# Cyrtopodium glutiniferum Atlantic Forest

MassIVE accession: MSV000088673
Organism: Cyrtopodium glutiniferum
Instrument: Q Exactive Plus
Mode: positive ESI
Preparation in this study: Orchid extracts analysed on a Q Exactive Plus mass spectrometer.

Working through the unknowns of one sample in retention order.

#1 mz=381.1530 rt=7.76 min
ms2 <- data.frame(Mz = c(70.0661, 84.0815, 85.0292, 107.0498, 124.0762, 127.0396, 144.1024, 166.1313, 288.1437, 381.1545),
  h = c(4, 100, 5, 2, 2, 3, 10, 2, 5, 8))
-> By mass alone: 144.1024 C7H14NO2+, 84.0815 C5H10N+. Possible markers: 84.0815 (lysine or pipecolate immonium).

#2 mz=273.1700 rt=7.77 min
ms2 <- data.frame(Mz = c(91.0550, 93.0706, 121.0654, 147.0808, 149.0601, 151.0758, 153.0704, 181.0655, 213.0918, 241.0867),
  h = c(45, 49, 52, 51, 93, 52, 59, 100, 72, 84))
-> By mass alone: 93.0706 C7H9+.

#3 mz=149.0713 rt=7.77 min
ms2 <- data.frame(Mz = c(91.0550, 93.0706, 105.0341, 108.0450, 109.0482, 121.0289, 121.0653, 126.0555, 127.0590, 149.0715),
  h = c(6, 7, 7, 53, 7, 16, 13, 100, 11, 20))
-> Best ion formula, uncertain: C8H9N2O+.

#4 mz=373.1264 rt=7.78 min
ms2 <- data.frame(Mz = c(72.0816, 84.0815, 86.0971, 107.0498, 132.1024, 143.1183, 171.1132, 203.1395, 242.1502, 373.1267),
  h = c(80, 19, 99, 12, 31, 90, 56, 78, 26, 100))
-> By mass alone: 171.1132 C8H15N2O2+, 143.1183 C7H15N2O+, 132.1024 C6H14NO2+, 107.0498 C7H7O+, 86.0971 C5H12N+, 84.0815 C5H10N+, 72.0816 C4H10N+. Possible markers: 86.0971 (leucine or isoleucine immonium), 84.0815 (lysine or pipecolate immonium).

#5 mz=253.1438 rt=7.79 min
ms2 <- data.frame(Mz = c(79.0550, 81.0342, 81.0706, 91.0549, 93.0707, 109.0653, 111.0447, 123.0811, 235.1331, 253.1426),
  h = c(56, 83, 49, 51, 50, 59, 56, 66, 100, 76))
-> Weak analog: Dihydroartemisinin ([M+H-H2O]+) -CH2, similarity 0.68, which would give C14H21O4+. Tentative formulas, best first: C14H21O4+, score 0.95. The first would be C14H20O4 as [M+H]+. Under C14H21O4+: fragment formulas: 235.1331 C14H19O3+, 123.0811 C8H11O+, 111.0447 C6H7O2+, 109.0653 C7H9O+, 93.0707 C7H9+, 91.0549 C7H7+, 81.0706 C6H9+, 81.0342 C5H5O+, 79.0550 C6H7+. Neutral losses: H2O to 235.1331.

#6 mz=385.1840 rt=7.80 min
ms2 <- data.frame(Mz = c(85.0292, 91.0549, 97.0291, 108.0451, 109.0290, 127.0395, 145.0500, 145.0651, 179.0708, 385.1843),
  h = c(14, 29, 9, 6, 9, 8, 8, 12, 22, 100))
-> Likely formula C17H30O8 ([M+Na]+, ion C17H30NaO8+). This ion alone may not settle the call.
Peak assignments: 85.0292 = C4H5O2+; 91.0549 = C7H7+; 97.0291 = C5H5O2+; 109.0290 = C6H5O2+; 127.0395 = C6H7O3+; 145.0500 = C6H9O4+; 145.0651 = C10H9O+; 179.0708 = C10H11O3+; 385.1843 = C17H30NaO8+ (precursor)

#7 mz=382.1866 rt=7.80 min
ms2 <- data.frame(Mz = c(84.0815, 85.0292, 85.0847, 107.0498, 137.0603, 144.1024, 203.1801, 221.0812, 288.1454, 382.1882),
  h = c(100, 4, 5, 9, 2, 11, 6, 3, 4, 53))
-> Best ion formula, uncertain: C19H28NO7+.
Peak assignments: 84.0815 = C5H10N+; 107.0498 = C7H7O+; 144.1024 = C7H14NO2+; 203.1801 = C15H23+; 288.1454 = C13H22NO6+; 382.1882 = C19H28NO7+ (precursor)

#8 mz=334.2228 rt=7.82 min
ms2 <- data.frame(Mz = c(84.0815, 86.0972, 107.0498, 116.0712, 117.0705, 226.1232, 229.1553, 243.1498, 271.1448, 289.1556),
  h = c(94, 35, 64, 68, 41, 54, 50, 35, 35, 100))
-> By mass alone: 117.0705 C9H9+, 116.0712 C5H10NO2+, 107.0498 C7H7O+, 86.0972 C5H12N+, 84.0815 C5H10N+. Possible markers: 86.0972 (leucine or isoleucine immonium), 84.0815 (lysine or pipecolate immonium).

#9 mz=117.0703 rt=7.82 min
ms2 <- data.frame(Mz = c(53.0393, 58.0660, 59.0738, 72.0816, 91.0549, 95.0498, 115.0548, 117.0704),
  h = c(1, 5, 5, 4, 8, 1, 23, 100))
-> The ion is C9H9+.

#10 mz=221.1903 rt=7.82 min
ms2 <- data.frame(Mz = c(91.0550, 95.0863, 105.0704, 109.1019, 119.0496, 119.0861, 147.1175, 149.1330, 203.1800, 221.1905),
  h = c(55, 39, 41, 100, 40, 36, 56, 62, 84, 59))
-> Likely formula C15H24O ([M+H]+, ion C15H25O+).
Chance of each structure for C15H24O [M+H]+: 0.12 b-Caryophyllene oxide, C=C1CCC2OC2(C)CCC2C1CC2(C)C; 0.05 5-cedranone, CC1C(=O)CC23CC1C(C)(C)C2CCC3C; 0.83 other
Peak assignments: 91.0550 = C7H7+; 95.0863 = C7H11+; 105.0704 = C8H9+; 109.1019 = C8H13+; 119.0861 = C9H11+; 147.1175 = C11H15+; 149.1330 = C11H17+; 203.1800 = C15H23+; 221.1905 = C15H25O+ (precursor)

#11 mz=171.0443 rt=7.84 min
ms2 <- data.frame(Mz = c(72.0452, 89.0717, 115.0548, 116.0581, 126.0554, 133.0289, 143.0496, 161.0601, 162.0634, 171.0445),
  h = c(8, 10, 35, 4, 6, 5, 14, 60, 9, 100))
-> The ion is C11H7O2+.

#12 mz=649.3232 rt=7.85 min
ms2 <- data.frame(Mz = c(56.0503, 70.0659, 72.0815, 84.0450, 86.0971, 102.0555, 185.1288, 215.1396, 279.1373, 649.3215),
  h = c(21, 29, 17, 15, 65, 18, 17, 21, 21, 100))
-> By mass alone: 102.0555 C4H8NO2+, 86.0971 C5H12N+, 84.0450 C4H6NO+, 72.0815 C4H10N+, 70.0659 C4H8N+. Possible markers: 86.0971 (leucine or isoleucine immonium), 84.0450 (glutamate or glutamine fragment), 70.0659 (proline immonium).

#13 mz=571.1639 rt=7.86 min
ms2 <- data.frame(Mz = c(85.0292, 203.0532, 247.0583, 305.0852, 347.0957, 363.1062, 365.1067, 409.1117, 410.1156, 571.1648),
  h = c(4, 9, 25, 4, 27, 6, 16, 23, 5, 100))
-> Neutral losses: C6H10O5 to 409.1117, C12H20O10 to 247.0583. By mass alone: 85.0292 C4H5O2+.

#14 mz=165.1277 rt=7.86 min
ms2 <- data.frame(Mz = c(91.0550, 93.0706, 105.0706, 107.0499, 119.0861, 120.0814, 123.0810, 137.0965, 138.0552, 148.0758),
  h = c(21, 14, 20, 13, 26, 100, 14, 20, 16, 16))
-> Neutral losses: C2H4 to 137.0965, C3H6 to 123.0810, C2H6O to 119.0861. By mass alone: 137.0965 C9H13O+, 123.0810 C8H11O+, 120.0814 C8H10N+, 119.0861 C9H11+, 107.0499 C7H7O+, 105.0706 C8H9+, 93.0706 C7H9+, 91.0550 C7H7+. Possible markers: 120.0814 (phenylalanine immonium), 91.0550 (benzyl or tropylium).

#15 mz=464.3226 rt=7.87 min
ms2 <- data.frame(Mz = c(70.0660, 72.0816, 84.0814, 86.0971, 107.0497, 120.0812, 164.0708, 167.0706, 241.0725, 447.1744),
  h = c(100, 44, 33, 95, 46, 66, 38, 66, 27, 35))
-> By mass alone: 120.0812 C8H10N+, 107.0497 C7H7O+, 86.0971 C5H12N+, 84.0814 C5H10N+, 72.0816 C4H10N+. Possible markers: 120.0812 (phenylalanine immonium), 86.0971 (leucine or isoleucine immonium), 84.0814 (lysine or pipecolate immonium).
